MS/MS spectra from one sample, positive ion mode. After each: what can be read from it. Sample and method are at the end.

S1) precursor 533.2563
533.255 100 precursor
515.242 59 C33H31N4O2+ loss of H2O
516.246 22
500.219 11
501.224 11 C32H29N4O2+ loss of CH4O
505.258 7 C32H33N4O2+ loss of CO
506.256 6
487.244 5 C32H31N4O+ loss of CH2O2
517.254 4
485.193 4 C31H25N4O2+ loss of C2H8O
471.247 3
477.259 3 C31H33N4O+ loss of C2O2
472.257 3
476.256 3
458.202 3
519.227 3
473.226 2 C32H29N2O2+ loss of CH4N2O
224.132 2
444.236 2 C32H30NO+ loss of CH3N3O2
449.280 2
471.181 2
459.244 2
239.119 2
513.234 2
446.234 2
461.233 2
488.258 2
499.203 2
191.105 2
518.232 2
489.261 2
460.257 2
502.237 2
421.740 2
510.299 2
Best ion formula, uncertain: C33H33N4O3+. (p = 0.60). tR 527 s.

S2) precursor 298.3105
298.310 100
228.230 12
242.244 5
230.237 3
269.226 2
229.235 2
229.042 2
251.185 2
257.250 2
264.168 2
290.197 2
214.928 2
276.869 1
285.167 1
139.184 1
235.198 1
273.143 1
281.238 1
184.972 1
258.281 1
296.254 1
Best ion formula, uncertain: C19H40NO+. tR 521 s.

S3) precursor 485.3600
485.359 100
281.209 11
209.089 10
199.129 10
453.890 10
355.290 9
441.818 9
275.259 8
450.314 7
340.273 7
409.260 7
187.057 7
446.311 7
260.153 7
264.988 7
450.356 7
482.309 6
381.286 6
Best ion formula, uncertain: C29H50NaO4+. Another ion of the same compound would help confirm this. tR 528 s.

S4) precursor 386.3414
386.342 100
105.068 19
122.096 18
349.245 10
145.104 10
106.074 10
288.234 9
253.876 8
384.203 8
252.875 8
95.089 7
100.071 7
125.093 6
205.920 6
C26H44NO+; most likely C26H43NO as [M+H]+. No structure assigned. tR 582 s.

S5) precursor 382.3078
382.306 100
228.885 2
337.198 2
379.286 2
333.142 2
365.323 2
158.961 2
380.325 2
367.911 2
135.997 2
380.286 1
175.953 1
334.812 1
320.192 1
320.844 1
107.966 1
Best ion formula, uncertain: C24H41NNaO+. Another ion of the same compound would help confirm this. tR 573 s.

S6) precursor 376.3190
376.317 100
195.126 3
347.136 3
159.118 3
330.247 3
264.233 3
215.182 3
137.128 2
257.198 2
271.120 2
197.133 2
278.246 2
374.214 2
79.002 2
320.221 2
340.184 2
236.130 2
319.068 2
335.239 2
Best ion formula, uncertain: C24H42NO2+. This scan alone may not settle the call. tR 490 s.

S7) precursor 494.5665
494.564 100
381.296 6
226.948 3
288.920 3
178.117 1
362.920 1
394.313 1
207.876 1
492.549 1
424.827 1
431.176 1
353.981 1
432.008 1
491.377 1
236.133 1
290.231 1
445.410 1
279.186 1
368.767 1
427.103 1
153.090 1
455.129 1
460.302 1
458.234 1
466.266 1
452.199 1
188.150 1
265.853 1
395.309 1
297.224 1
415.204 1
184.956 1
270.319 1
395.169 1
Best ion formula, uncertain: C34H72N+. This scan alone may not settle the call. tR 556 s.

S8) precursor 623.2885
623.283 100 precursor
545.251 24 C34H33N4O3+ loss of C2H6O3
605.277 13 C36H37N4O5+ loss of H2O
573.248 11 C35H33N4O4+ loss of CH6O2
546.254 10
574.246 8
564.263 7
606.279 7
486.231 5 C30H32NO5+
535.268 5 C33H35N4O3+ loss of C3H4O3
563.265 4 C34H35N4O4+ loss of C2H4O2
477.226 3
547.254 3
592.260 3
459.217 3
485.223 3
621.435 3
536.266 3
577.284 3 C35H37N4O4+ loss of CH2O2
513.227 3
503.239 3
565.277 3 C34H37N4O4+ loss of C2H2O2
489.233 3
502.228 3
421.233 2
548.256 2
591.238 2
575.395 2
449.270 2
487.202 2
531.240 2 C33H31N4O3+ loss of C3H8O3
504.243 2 C30H34NO6+
460.227 2
529.273 2 C32H37N2O5+ loss of C4H2N2O
537.263 2
478.231 2
C36H39N4O6+; most likely C36H38N4O6 as [M+H]+. No structure assigned. Likely class: Tetrapyrroles and derivatives. This scan alone may not settle the call. (p = 0.85). tR 563 s.

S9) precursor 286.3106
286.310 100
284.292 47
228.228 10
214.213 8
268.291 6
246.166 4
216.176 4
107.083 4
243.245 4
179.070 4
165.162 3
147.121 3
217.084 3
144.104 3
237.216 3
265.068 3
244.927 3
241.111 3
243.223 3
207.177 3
Best ion formula, uncertain: C18H40NO+. This scan alone may not settle the call. tR 488 s.

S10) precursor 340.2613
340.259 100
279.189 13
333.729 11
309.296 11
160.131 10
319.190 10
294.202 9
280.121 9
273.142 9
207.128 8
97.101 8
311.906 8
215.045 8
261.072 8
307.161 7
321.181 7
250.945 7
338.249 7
Best ion formula, uncertain: C21H35NNaO+. Another ion of the same compound would help confirm this. tR 481 s.

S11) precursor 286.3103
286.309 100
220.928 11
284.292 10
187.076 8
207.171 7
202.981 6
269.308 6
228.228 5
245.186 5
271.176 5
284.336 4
Best ion formula, uncertain: C18H40NO+. This scan alone may not settle the call. tR 509 s.

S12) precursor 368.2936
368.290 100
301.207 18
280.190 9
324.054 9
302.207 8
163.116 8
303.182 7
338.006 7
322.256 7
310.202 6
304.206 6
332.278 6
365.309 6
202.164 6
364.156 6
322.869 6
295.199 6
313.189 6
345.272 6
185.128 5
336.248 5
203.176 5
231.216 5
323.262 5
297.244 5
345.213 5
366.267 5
Best ion formula, uncertain: C23H39NNaO+. Another ion of the same compound would help confirm this. tR 534 s.

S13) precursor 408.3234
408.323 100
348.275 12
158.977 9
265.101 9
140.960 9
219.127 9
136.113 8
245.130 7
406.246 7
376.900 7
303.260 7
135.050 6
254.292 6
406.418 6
Best ion formula, uncertain: C26H43NNaO+. Another ion of the same compound would help confirm this. tR 583 s.

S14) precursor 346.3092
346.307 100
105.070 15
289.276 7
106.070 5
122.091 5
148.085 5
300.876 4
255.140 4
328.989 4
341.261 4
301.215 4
Best ion formula, uncertain: C23H40NO+. This scan alone may not settle the call. tR 537 s.

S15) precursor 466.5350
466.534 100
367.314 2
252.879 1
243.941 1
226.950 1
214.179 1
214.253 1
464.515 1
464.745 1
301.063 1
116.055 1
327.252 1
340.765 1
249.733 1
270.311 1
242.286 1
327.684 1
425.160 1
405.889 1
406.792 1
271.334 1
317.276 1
Best ion formula, uncertain: C32H68N+. This scan alone may not settle the call. tR 584 s.

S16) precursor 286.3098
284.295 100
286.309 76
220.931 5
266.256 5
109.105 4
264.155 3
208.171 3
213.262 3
Best ion formula, uncertain: C18H40NO+. This scan alone may not settle the call. tR 538 s.

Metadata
Organism: Cyanobacteria
Mass spectrometer: maXis
Preparation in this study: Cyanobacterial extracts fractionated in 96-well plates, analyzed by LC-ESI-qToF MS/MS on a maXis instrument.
Method: LC-ESI-qToF MS/MS, maXis
Data set: Cyanobacteria
